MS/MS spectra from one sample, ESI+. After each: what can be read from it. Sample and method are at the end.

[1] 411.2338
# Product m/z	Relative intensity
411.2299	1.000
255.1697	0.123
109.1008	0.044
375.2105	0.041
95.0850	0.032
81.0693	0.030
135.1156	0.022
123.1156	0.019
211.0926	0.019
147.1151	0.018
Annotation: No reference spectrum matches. No confident formula. Low-mass fragments fit 109.1008 C8H13+, 95.0850 C7H11+, 81.0693 C6H9+. Observed at 536 s.

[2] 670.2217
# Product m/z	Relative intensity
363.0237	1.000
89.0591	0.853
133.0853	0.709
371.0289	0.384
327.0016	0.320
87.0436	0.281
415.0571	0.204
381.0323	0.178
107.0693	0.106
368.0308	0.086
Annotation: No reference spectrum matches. No confident formula. Low-mass fragments fit 133.0853 C6H13O3+, 107.0693 C4H11O3+, 89.0591 C4H9O2+, 87.0436 C4H7O2+. Possible markers: 133.0853 (polyethylene glycol unit), 89.0591 (polyethylene glycol unit). Observed at 538 s.

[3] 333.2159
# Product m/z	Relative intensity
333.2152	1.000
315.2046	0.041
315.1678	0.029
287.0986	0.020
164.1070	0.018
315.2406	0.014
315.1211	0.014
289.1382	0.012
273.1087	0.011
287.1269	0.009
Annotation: Ion formula probably C19H29N2O3+. Observed at 266 s.

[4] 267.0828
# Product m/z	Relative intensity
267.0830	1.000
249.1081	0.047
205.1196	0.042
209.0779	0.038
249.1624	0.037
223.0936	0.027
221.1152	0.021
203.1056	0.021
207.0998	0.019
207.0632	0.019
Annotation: The ion is C11H16NaO6+. Another ion of the same compound would help confirm this. Observed at 201 s.

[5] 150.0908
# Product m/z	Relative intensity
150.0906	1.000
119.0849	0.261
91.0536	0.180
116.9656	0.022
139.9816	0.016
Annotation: The ion is C9H12NO+. Observed at 117 s.

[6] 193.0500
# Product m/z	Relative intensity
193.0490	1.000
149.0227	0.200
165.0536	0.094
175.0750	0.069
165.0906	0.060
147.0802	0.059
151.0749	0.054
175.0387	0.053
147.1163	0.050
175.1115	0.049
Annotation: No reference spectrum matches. No confident formula. Losses from the precursor: H2O to 175.0387. Observed at 9 s.

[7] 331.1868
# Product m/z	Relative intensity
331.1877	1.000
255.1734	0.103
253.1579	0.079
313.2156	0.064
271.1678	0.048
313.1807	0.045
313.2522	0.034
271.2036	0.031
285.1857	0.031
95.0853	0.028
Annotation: Ion formula probably C18H28NaO4+. Estimated probability 0.82. Observed at 553 s.
Annotated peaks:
  95.0853 = C7H11+
  253.1579 = C18H21O+ (H7NaO3 lost)
  255.1734 = C18H23O+ (H5NaO3 lost)
  271.1678 = C18H23O2+ (H5NaO2 lost)
  331.1877 = C18H28NaO4+ precursor

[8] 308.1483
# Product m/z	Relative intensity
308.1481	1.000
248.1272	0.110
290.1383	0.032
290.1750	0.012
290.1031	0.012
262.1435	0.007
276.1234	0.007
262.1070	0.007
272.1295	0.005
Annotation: [M+H]+ of C16H21NO5, probably CN(C)c1ccc2c(c1)C1CC(CC(=O)O)OC(CO)C1O2. Estimated probability 0.72. Observed at 145 s.
Annotated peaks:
  248.1272 = C14H18NO3+ (C2H4O2 lost)
  262.1070 = C14H16NO4+ (C2H6O lost)
  262.1435 = C15H20NO3+ (CH2O2 lost)
  290.1383 = C16H20NO4+ (H2O lost)
  308.1481 = C16H22NO5+ precursor
Structure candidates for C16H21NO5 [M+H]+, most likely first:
  CN(C)c1ccc2c(c1)C1CC(CC(=O)O)OC(CO)C1O2, p=0.72
  not listed, p=0.28

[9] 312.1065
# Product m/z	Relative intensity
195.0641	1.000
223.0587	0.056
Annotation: Ion formula probably C14H18NO7+. Estimated probability 0.88. Observed at 463 s.
Annotated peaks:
  195.0641 = C10H11O4+
  223.0587 = C11H11O5+ (C3H7NO2 lost)

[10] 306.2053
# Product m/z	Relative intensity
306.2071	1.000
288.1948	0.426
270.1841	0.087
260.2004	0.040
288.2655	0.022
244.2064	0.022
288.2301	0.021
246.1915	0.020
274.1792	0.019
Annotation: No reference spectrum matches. Tentative formulas, best first: C18H28NO3+ (score 0.90, explains 41%). If right, neutral C18H27NO3, [M+H]+. Assuming C18H28NO3+: assigned ions: 288.1948 C18H26NO2+, 274.1792 C17H24NO2+, 270.1841 C18H24NO+, 260.2004 C17H26NO+. Losses from the precursor: H2O to 288.1948, 2 H2O to 270.1841. Observed at 561 s.

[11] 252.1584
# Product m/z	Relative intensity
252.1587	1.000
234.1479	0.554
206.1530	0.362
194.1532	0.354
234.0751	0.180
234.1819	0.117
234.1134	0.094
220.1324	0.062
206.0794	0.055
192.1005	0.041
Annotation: Ion C14H22NO3+, likely [M+H]+ of C14H21NO3; structure open. Estimated probability 0.85. Observed at 232 s.
Annotated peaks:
  192.1005 = C11H14NO2+ (C3H8O lost)
  194.1532 = C12H20NO+ (C2H2O2 lost)
  206.1530 = C13H20NO+ (CH2O2 lost)
  220.1324 = C13H18NO2+ (CH4O lost)
  234.1479 = C14H20NO2+ (H2O lost)
  252.1587 = C14H22NO3+ precursor
Structure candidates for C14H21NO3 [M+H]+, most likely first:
  CCCCCCCNc1c(O)cccc1C(=O)O, p=0.10
  not listed, p=0.90

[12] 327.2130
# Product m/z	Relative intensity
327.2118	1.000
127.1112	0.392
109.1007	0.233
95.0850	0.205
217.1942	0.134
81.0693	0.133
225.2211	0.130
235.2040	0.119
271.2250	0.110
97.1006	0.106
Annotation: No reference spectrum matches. Tentative formulas, best first: C16H32NaO5+ (score 0.10, explains 77%). Low-mass fragments fit 127.1112 C8H15O+, 109.1007 C8H13+, 97.1006 C7H13+, 95.0850 C7H11+, 81.0693 C6H9+. Observed at 545 s.

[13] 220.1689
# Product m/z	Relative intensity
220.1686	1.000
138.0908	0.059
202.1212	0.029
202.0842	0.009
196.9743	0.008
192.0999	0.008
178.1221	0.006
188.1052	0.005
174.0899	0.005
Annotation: Ion C14H22NO+, likely [M+H]+ of C14H21NO; structure open. Estimated probability 0.72. Observed at 168 s.
Annotated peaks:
  138.0908 = C8H12NO+ (C6H10 lost)
  178.1221 = C11H16NO+ (C3H6 lost)
  220.1686 = C14H22NO+ precursor

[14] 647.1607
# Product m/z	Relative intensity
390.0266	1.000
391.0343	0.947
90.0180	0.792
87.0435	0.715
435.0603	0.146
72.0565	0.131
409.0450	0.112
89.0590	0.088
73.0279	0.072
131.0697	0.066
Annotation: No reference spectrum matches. No confident formula. Low-mass fragments fit 131.0697 C6H11O3+, 89.0590 C4H9O2+, 87.0435 C4H7O2+, 73.0279 C3H5O2+. Observed at 588 s.

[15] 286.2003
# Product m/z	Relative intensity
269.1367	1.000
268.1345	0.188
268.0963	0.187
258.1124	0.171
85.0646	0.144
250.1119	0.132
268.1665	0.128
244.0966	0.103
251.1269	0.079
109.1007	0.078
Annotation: The ion is C15H28NO4+. This scan alone may not settle the call. Observed at 374 s.

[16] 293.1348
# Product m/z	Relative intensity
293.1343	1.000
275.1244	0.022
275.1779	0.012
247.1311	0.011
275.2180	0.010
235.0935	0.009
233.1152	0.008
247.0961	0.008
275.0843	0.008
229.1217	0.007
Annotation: Ion formula probably C14H22NaO5+. Another ion of the same compound would help confirm this. Observed at 267 s.

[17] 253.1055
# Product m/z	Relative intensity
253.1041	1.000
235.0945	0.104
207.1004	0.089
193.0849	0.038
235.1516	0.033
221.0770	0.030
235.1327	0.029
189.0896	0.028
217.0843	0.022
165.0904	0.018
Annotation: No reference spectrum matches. No confident formula. Losses from the precursor: H2O to 235.0945, CH2O2 to 207.1004, C2H4O2 to 193.0849, CH2O2 + H2O to 189.0896. Low-mass fragments fit 165.0904 C10H13O2+. Observed at 225 s.

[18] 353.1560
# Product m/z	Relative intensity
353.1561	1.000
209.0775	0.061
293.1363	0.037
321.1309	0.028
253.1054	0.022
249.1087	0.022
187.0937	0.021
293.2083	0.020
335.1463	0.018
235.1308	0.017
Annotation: Ion formula probably C16H26NaO7+. Estimated probability 0.59. Observed at 369 s.
Annotated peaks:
  187.0937 = C7H16NaO4+
  209.0775 = C9H14NaO4+
  249.1087 = C12H18NaO4+
  253.1054 = C13H17O5+
  293.1363 = C16H21O5+ (H5NaO2 lost)
  353.1561 = C16H26NaO7+ precursor

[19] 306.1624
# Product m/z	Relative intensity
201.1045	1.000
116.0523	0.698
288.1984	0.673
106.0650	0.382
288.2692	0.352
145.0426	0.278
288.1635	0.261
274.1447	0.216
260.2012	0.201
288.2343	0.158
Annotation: [M+H]+ of C16H23N3OS, probably buprofezin, CC(C)N1C(=O)N(c2ccccc2)CSC1=NC(C)(C)C. Class: Azolidines. This scan alone may not settle the call. Estimated probability 0.78. Observed at 531 s.
Annotated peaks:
  106.0650 = C7H8N+
  116.0523 = C5H10NS+
  145.0426 = C5H9N2OS+
  201.1045 = C9H17N2OS+
Structure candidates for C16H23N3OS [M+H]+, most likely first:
  buprofezin, CC(C)N1C(=O)N(c2ccccc2)CSC1=NC(C)(C)C, p=0.78
  not listed, p=0.22

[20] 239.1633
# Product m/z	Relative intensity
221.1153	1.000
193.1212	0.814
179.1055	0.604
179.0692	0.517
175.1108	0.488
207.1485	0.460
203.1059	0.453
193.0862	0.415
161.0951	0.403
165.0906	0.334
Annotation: Ion C14H23O3+, likely [M+H]+ of C14H22O3; structure open. Estimated probability 0.89. Observed at 297 s.
Annotated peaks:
  161.0951 = C11H13O+ (C3H10O2 lost)
  165.0906 = C10H13O2+ (C4H10O lost)
  175.1108 = C12H15O+ (C2H8O2 lost)
  179.1055 = C11H15O2+ (C3H8O lost)
  193.1212 = C12H17O2+ (C2H6O lost)

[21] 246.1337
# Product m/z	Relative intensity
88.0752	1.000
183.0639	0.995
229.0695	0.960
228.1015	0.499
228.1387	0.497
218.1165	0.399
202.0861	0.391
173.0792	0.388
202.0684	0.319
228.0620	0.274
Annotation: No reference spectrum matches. No confident formula. Low-mass fragments fit 88.0752 C4H10NO+. Observed at 116 s.

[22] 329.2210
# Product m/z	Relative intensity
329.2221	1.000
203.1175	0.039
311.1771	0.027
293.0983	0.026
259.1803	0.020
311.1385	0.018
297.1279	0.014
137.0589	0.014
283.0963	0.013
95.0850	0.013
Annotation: Ion formula probably C20H29N2O2+. Observed at 263 s.

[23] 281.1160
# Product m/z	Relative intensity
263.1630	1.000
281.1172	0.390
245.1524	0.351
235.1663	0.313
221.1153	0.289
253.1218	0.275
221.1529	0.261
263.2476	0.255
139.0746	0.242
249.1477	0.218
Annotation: Ion formula probably C18H17O3+. Observed at 439 s.

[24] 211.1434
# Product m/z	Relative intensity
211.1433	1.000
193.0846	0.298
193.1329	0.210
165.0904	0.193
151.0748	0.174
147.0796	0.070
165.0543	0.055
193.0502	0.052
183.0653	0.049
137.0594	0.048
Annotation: The ion is C11H19N2O2+. Estimated probability 0.99. Observed at 164 s.
Annotated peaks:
  137.0594 = C8H9O2+ (C3H10N2 lost)
  147.0796 = C10H11O+ (CH8N2O lost)
  151.0748 = C9H11O2+ (C2H8N2 lost)
  165.0904 = C10H13O2+ (CH6N2 lost)
  193.1329 = C11H17N2O+ (H2O lost)
  211.1433 = C11H19N2O2+ precursor

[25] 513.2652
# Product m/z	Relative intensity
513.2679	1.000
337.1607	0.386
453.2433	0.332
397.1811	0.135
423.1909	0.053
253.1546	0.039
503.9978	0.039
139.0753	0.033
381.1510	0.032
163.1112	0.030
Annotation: Ion formula probably C24H42NaO10+. Estimated probability 0.79. Observed at 492 s.
Annotated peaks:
  139.0753 = C8H11O2+
  163.1112 = C11H15O+
  337.1607 = C16H26NaO6+
  381.1510 = C17H26NaO8+
  397.1811 = C18H30NaO8+
  453.2433 = C22H38NaO8+ (C2H4O2 lost)
  513.2679 = C24H42NaO10+ precursor

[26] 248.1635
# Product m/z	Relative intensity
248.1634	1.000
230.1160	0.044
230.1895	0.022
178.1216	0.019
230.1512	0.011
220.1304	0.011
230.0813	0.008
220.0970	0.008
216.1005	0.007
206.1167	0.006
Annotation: Ion C15H22NO2+, likely [M+H]+ of C15H21NO2; structure open. Observed at 318 s.

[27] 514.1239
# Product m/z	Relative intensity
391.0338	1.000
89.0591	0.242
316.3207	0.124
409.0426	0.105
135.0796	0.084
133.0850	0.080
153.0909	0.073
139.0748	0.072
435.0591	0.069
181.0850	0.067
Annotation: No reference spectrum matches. Tentative formulas, best first: C22H25N3NaO8S+ (score 0.09, explains 71%). Low-mass fragments fit 153.0909 C9H13O2+, 139.0748 C8H11O2+, 135.0796 C9H11O+, 133.0850 C6H13O3+, 89.0591 C4H9O2+. Possible markers: 89.0591 (polyethylene glycol unit). Observed at 539 s.

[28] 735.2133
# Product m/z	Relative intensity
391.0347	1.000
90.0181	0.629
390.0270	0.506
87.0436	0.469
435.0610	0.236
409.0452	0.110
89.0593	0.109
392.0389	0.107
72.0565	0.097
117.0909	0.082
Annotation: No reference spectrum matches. No confident formula. Low-mass fragments fit 117.0909 C6H13O2+, 89.0593 C4H9O2+, 87.0436 C4H7O2+. Observed at 584 s.

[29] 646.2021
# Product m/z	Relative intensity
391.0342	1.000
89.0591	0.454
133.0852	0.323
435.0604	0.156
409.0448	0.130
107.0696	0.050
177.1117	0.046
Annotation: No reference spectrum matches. No confident formula. Low-mass fragments fit 133.0852 C6H13O3+, 89.0591 C4H9O2+. Possible markers: 133.0852 (polyethylene glycol unit), 89.0591 (polyethylene glycol unit). Observed at 542 s.

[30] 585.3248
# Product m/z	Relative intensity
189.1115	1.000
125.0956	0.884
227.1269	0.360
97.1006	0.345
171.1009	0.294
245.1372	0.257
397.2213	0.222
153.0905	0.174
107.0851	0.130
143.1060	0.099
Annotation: Ion formula probably C30H49O11+. Observed at 508 s.
Annotated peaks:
  97.1006 = C7H13+
  107.0851 = C8H11+
  125.0956 = C8H13O+
  143.1060 = C8H15O2+
  153.0905 = C9H13O2+
  171.1009 = C9H15O3+
  189.1115 = C9H17O4+
  227.1269 = C12H19O4+
  245.1372 = C12H21O5+
  397.2213 = C21H33O7+

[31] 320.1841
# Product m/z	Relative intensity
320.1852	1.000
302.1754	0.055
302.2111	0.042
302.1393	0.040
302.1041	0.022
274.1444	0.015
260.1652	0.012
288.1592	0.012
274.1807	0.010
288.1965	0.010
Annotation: Ion formula probably C18H26NO4+. Observed at 268 s.

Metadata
Source given for the study: environmental samples
Instrument: LTQ Orbitrap Elite
Material: sea spray aerosol on filter
Project: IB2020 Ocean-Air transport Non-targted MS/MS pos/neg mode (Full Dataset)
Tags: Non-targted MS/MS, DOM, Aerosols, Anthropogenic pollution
